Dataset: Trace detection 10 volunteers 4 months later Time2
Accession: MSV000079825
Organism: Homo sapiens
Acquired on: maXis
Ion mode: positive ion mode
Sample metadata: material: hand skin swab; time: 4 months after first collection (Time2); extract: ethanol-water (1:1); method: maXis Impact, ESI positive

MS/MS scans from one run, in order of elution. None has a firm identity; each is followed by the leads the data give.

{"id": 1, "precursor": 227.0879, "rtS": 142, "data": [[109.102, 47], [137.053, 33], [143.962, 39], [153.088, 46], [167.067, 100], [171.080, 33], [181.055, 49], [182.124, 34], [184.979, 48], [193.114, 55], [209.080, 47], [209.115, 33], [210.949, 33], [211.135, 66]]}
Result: Ion formula probably C11H15O5+. This scan alone may not settle the call. Much of the strong signal is not assigned to this ion.

{"id": 2, "precursor": 291.0804, "rtS": 152, "data": [[95.053, 7], [123.044, 55, "C7H7O2+"], [124.048, 6], [137.089, 6], [139.038, 100, "C7H7O3+"], [140.044, 14], [147.044, 19, "C9H7O2+"], [161.061, 7, "C10H9O2+"], [165.054, 26, "C9H9O3+"], [179.072, 7, "C10H11O3+"], [189.055, 7, "C11H9O3+"], [207.065, 10, "C11H11O4+"], [273.077, 7, "C15H13O5+"], [291.083, 72, "precursor"]]}
Result: Likely formula C15H14O6 ([M+H]+, ion C15H15O6+).

{"id": 3, "precursor": 337.0878, "rtS": 158, "data": [[145.030, 12], [161.063, 6], [163.039, 100, "C9H7O3+"], [165.043, 6], [170.113, 5], [171.114, 5], [181.049, 5, "C9H9O4+"], [198.060, 5], [239.101, 5], [285.103, 5], [307.076, 5], [314.083, 5], [319.197, 5], [321.159, 6]]}
Result: Ion formula probably C16H17O8+. This scan alone may not settle the call.

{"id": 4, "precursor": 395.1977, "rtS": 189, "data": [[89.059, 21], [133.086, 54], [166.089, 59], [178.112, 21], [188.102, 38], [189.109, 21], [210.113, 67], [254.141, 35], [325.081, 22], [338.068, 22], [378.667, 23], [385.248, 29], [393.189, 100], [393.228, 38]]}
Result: Ion formula probably C19H32NaO7+. Another ion of the same compound would help confirm this.
